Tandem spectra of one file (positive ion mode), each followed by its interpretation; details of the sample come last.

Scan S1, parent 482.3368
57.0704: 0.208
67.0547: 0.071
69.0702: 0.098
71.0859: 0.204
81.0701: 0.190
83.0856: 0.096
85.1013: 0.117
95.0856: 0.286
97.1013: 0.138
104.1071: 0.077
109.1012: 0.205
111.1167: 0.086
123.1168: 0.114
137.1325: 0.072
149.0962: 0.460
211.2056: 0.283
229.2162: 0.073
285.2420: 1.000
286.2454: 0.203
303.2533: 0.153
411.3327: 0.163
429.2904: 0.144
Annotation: Small ions: 137.1325 C10H17+, 123.1168 C9H15+, 111.1167 C8H15+, 109.1012 C8H13+, 104.1071 C5H14NO+, 97.1013 C7H13+, 95.0856 C7H11+, 85.1013 C6H13+, 83.0856 C6H11+, 81.0701 C6H9+, 71.0859 C5H11+, 69.0702 C5H9+, 67.0547 C5H7+, 57.0704 C4H9+. Ranked ion formulas (unconfirmed): C29H44N3O3+ (90% of fragment height). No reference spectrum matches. It comes off at 5.1 min.

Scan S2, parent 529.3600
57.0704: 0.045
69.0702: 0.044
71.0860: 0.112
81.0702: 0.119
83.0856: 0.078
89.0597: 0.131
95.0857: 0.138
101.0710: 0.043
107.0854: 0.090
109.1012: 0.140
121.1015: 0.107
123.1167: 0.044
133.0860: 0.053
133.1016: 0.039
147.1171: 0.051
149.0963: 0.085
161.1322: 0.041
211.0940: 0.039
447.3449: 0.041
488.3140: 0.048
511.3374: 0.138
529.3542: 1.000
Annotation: Small ions: 161.1322 C12H17+, 147.1171 C11H15+, 133.1016 C10H13+, 123.1167 C9H15+, 121.1015 C9H13+, 109.1012 C8H13+, 107.0854 C8H11+, 101.0710 C4H9N2O+, 95.0857 C7H11+, 89.0597 C4H9O2+, 83.0856 C6H11+, 81.0702 C6H9+, 71.0860 C5H11+, 69.0702 C5H9+, 57.0704 C4H9+. Commonly read as 89.0597 (polyethylene glycol unit), though other structures fit. No formula scored well. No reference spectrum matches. It comes off at 5.1 min.

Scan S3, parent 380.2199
69.0705: 0.053 (C5H9+)
81.0702: 0.126 (C6H9+)
95.0856: 0.115 (C7H11+)
105.0701: 0.052 (C8H9+)
107.0856: 0.096 (C8H11+)
109.1012: 0.101 (C8H13+)
119.0857: 0.056 (C9H11+)
121.1012: 0.066 (C9H13+)
133.1011: 0.063 (C10H13+)
135.1169: 0.056 (C10H15+)
145.1011: 0.077 (C11H13+)
147.1166: 0.051 (C11H15+)
159.1167: 0.058 (C12H15+)
321.1822: 1.000 (C20H26NaO2+ (C2H5NO lost))
322.1852: 0.217
339.1936: 0.487
340.1949: 0.087
Annotation: Ion formula probably C22H31NNaO3+. Another ion of the same compound would help confirm this. (p = 0.80). It comes off at 5.1 min.

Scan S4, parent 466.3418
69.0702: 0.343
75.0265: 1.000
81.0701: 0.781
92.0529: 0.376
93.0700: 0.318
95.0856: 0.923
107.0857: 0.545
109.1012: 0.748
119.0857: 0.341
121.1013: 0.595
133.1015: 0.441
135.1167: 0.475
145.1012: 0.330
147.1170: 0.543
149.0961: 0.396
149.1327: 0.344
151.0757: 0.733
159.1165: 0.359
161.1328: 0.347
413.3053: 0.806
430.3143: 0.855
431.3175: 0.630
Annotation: Small ions: 161.1328 C12H17+, 159.1165 C12H15+, 149.1327 C11H17+, 147.1170 C11H15+, 145.1012 C11H13+, 135.1167 C10H15+, 133.1015 C10H13+, 121.1013 C9H13+, 119.0857 C9H11+, 109.1012 C8H13+, 107.0857 C8H11+, 95.0856 C7H11+, 93.0700 C7H9+, 81.0701 C6H9+, 69.0702 C5H9+. No formula scored well. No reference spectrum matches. It comes off at 5.1 min.

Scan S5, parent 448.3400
69.0702: 0.179 (C5H9+)
81.0701: 0.319 (C6H9+)
93.0699: 0.197 (C7H9+)
95.0856: 0.403 (C7H11+)
107.0856: 0.237 (C8H11+)
109.1012: 0.298 (C8H13+)
121.1011: 0.240 (C9H13+)
123.1171: 0.199 (C9H15+)
133.1011: 0.230 (C10H13+)
135.0804: 0.175 (C9H11O+)
135.1166: 0.210 (C10H15+)
147.1171: 0.252 (C11H15+)
149.0963: 0.459 (C10H13O+)
151.0755: 0.190 (C9H11O2+)
159.1173: 0.215 (C12H15+)
269.1898: 0.191
287.1996: 0.204 (C19H27O2+ (C8H19NO2 lost))
395.2946: 0.713 (C27H39O2+ (2 H2O + NH3 lost))
396.2968: 0.177
413.3051: 1.000 (C27H41O3+ (H2O + NH3 lost))
414.3083: 0.263
431.3147: 0.479 (C27H43O4+ (NH3 lost))
Annotation: Ion formula probably C27H46NO4+. (p = 0.53). It comes off at 5.1 min.

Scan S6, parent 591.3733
59.0496: 0.093 (C3H7O+)
67.0547: 0.045 (C5H7+)
69.0704: 0.048 (C5H9+)
81.0701: 0.135 (C6H9+)
89.0598: 0.122 (C4H9O2+)
93.0698: 0.045 (C7H9+)
95.0855: 0.112 (C7H11+)
101.0709: 0.047
107.0854: 0.045 (C8H11+)
109.1012: 0.092 (C8H13+)
121.1014: 0.087 (C9H13+)
133.0858: 0.049 (C6H13O3+)
147.1165: 0.050 (C11H15+)
180.1022: 0.129
187.1118: 0.079 (C13H15O+)
277.0890: 0.846 (C9H18NaO8+)
278.0918: 0.102
299.1382: 0.102
300.1432: 0.072
355.2628: 0.179
499.3236: 0.112 (C25H48NaO8+ (C3H8O3 lost))
591.3727: 1.000 (C28H56NaO11+ (precursor))
Annotation: Likely formula C28H56O11 ([M+Na]+, ion C28H56NaO11+). Another ion of the same compound would help confirm this. (p = 0.73). It comes off at 5.1 min.

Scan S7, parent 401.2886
69.0702: 0.039 (C5H9+)
81.0701: 0.085 (C6H9+)
83.0857: 0.037 (C6H11+)
95.0856: 0.095 (C7H11+)
97.1012: 0.035 (C7H13+)
107.0855: 0.050 (C8H11+)
109.1012: 0.067 (C8H13+)
115.0366: 0.346 (C3H8NaO3+)
119.0856: 0.043 (C9H11+)
121.1011: 0.052 (C9H13+)
133.1012: 0.047 (C10H13+)
135.1168: 0.051 (C10H15+)
145.1013: 0.049 (C11H13+)
147.1168: 0.066 (C11H15+)
159.1170: 0.048 (C12H15+)
161.1324: 0.061 (C12H17+)
187.1481: 0.036 (C14H19+)
213.1638: 0.035 (C16H21+ (C4H21NaO6 lost))
258.2296: 0.034
359.1599: 0.045
383.3332: 0.100
401.2878: 1.000 (C20H42NaO6+ (precursor))
Annotation: Likely formula C20H42O6 ([M+Na]+, ion C20H42NaO6+). This scan alone may not settle the call. (p = 0.79). It comes off at 5.1 min.

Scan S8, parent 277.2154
57.0704: 0.646 (C4H9+)
67.0546: 0.254 (C5H7+)
69.0703: 0.254 (C5H9+)
79.0544: 0.265 (C6H7+ (C12H22O2 lost))
81.0699: 0.435 (C6H9+ (C12H20O2 lost))
93.0700: 0.683 (C7H9+ (C11H20O2 lost))
95.0855: 0.366 (C7H11+ (C11H18O2 lost))
107.0855: 0.436 (C8H11+ (C10H18O2 lost))
109.1009: 0.273 (C8H13+ (C10H16O2 lost))
119.0858: 0.309 (C9H11+ (C9H18O2 lost))
121.1014: 0.520 (C9H13+ (C9H16O2 lost))
123.0807: 0.188 (C8H11O+ (C10H18O lost))
133.1014: 0.289 (C10H13+ (C8H16O2 lost))
135.1169: 0.355 (C10H15+ (C8H14O2 lost))
147.0440: 0.426
147.1168: 0.194 (C11H15+ (C7H14O2 lost))
149.1327: 0.307 (C11H17+ (C7H12O2 lost))
165.0547: 0.752
221.1180: 0.362
231.1747: 0.227 (C16H23O+ (C2H6O lost))
235.1690: 0.312 (C15H23O2+ (C3H6 lost))
277.2159: 1.000 (C18H29O2+ (precursor))
Annotation: Composition C18H29O2+; not identified further. (p = 1.00). It comes off at 5.1 min.

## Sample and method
Organism: Rattus norvegicus
Mass spectrometer: Q Exactive
Preparation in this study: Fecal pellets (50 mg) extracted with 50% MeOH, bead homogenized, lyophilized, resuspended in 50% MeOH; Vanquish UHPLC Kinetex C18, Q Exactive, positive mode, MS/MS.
Material: feces
Study: ONR RatStudy
Tags: Sleep Deprivation
